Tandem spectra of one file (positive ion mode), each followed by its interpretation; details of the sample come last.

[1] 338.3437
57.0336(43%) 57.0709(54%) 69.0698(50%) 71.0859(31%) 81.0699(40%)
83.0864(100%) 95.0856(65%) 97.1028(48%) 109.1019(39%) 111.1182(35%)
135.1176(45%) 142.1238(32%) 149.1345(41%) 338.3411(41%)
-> A weak lead: FA 22:1 amide, C22H43NO, [M+H]+. Observed at 1036 s.
Assigned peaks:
57.0336 C3H5O+
57.0709 C4H9+
69.0698 C5H9+
71.0859 C5H11+
81.0699 C6H9+
83.0864 C6H11+
95.0856 C7H11+
109.1019 C8H13+
135.1176 C10H15+
142.1238 C8H16NO+
338.3411 C22H44NO+ precursor

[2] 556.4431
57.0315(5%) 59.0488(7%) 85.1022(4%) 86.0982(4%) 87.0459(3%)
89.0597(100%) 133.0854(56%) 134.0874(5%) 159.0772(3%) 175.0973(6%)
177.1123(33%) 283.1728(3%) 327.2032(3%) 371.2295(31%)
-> [M+NH4]+ of C28H58O9; probably Octaethylene glycol monododecyl ether, CCCCCCCCCCCCOCCOCCOCCOCCOCCOCCOCCOCCO or a near isomer. Class: Organooxygen compounds. Observed at 1037 s.
Assigned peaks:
59.0488 C3H7O+
89.0597 C4H9O2+
133.0854 C6H13O3+
175.0973 C8H15O4+
177.1123 C8H17O4+
371.2295 C16H35O9+
Candidates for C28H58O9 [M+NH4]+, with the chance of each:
Octaethylene glycol monododecyl ether, CCCCCCCCCCCCOCCOCCOCCOCCOCCOCCOCCOCCO, p=73%
none of these, p=27%

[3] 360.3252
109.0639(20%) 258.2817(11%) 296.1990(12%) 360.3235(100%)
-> Ion formula C22H43NNaO+; adduct and structure open. Another ion of the same compound would help confirm this. Observed at 1038 s.

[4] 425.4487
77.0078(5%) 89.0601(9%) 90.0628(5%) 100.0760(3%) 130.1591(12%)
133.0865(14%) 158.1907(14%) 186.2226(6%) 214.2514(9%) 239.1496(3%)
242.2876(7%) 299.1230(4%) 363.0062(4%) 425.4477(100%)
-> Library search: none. No confident formula. Observed at 1039 s.

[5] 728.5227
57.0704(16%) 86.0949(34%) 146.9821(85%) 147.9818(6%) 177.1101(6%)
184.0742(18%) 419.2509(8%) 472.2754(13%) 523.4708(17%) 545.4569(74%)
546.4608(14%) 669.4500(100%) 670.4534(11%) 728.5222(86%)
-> Likely formula C38H76NO8P ([M+Na]+, ion C38H76NNaO8P+). Class: Glycerophospholipids. Observed at 1040 s.
Assigned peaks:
57.0704 C4H9+
146.9821 C2H5NaO4P+
669.4500 C35H67NaO8P+ (loss of C3H9N)
728.5222 C38H76NNaO8P+ precursor

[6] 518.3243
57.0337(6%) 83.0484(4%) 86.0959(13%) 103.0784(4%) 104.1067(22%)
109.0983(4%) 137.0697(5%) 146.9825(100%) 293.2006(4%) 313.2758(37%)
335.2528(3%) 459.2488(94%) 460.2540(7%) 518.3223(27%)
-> A weak lead: LPC 16:0, C24H50NO7P, [M+Na]+. Observed at 1040 s.
Assigned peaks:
57.0337 C3H5O+
86.0959 C5H12N+
104.1067 C5H14NO+
146.9825 C2H5NaO4P+
313.2758 C19H37O3+
459.2488 C21H41NaO7P+ (loss of C3H9N)
518.3223 C24H50NNaO7P+ precursor

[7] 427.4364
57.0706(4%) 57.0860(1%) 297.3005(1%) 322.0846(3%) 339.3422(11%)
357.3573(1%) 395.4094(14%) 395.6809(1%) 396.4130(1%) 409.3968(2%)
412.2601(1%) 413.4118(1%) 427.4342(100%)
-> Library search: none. No confident formula. Precursor loses CH4O to 395.4094. Observed at 1043 s.

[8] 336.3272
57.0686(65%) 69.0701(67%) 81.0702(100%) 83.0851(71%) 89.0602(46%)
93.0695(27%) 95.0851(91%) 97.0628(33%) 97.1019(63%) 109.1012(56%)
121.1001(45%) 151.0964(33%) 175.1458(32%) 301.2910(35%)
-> A weak lead: FA 22:2 amide, C22H41NO, [M+H]+. Observed at 1047 s.
Assigned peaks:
69.0701 C5H9+
81.0702 C6H9+
83.0851 C6H11+
93.0695 C7H9+
95.0851 C7H11+
97.1019 C7H13+
109.1012 C8H13+
301.2910 C22H37+ (loss of H2O + NH3)

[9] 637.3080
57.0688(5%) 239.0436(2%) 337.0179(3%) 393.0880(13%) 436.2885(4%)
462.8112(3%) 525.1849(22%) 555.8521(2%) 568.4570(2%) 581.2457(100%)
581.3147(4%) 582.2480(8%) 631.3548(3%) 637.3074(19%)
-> Tentative composition C33H51O8P2+. Another ion of the same compound would help confirm this. Observed at 1049 s.
Assigned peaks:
393.0880 C15H23O8P2+
581.2457 C29H43O8P2+ (loss of C4H8)
581.3147 C31H51O6P2+ (loss of C2O2)
637.3074 C33H51O8P2+ precursor

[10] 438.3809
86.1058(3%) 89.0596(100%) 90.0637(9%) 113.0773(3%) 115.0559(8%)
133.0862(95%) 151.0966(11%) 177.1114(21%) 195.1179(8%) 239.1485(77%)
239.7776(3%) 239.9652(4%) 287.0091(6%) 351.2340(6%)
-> Likely formula C23H48O6 ([M+NH4]+, ion C23H52NO6+). Class: Organooxygen compounds. Observed at 1060 s.
Assigned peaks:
151.0966 C6H15O4+
239.1485 C10H23O6+
Candidates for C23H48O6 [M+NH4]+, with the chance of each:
2-[2-[2-[2-(2-tridecoxyethoxy)ethoxy]ethoxy]ethoxy]ethanol, CCCCCCCCCCCCCOCCOCCOCCOCCOCCO, p=20%
CCCCCCCCCCCC(C)OCCOCCOCCOCCOCCO (in silico), p=11%
none of these, p=69%

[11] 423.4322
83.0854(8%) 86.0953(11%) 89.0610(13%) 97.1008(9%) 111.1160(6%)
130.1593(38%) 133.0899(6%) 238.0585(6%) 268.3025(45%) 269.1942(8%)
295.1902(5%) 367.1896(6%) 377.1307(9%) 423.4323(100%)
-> Ion formula C27H55N2O+; adduct and structure open. A better scan would help confirm this. Observed at 1063 s.

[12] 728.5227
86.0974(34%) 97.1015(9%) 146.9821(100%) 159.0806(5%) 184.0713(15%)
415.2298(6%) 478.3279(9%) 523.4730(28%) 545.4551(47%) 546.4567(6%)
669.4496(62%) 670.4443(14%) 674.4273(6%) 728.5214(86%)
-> Likely formula C38H76NO8P ([M+Na]+, ion C38H76NNaO8P+). Class: Glycerophospholipids. Observed at 1071 s.
Assigned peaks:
86.0974 C5H12N+
97.1015 C7H13+
146.9821 C2H5NaO4P+
159.0806 C11H11O+
669.4496 C35H67NaO8P+ (loss of C3H9N)
670.4443 C34H66NNaO8P+ (loss of C4H10)
728.5214 C38H76NNaO8P+ precursor

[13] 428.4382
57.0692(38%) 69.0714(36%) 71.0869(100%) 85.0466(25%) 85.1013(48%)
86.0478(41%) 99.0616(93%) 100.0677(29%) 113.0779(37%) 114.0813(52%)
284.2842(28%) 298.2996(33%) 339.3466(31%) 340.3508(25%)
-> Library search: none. No confident formula. Observed at 1072 s.

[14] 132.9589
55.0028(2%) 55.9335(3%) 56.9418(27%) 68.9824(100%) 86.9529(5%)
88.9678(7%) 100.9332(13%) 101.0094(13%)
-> Reads as inorganic or metal-containing ion. Observed at 1077 s.

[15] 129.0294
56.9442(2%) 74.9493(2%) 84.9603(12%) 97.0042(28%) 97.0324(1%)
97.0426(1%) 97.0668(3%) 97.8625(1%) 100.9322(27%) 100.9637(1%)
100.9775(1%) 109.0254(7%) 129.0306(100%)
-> Reads as inorganic or metal-containing ion. Observed at 1078 s.

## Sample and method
MS platform: 6545 Q-TOF LC/MS
Sample: run type: pooled QC
Data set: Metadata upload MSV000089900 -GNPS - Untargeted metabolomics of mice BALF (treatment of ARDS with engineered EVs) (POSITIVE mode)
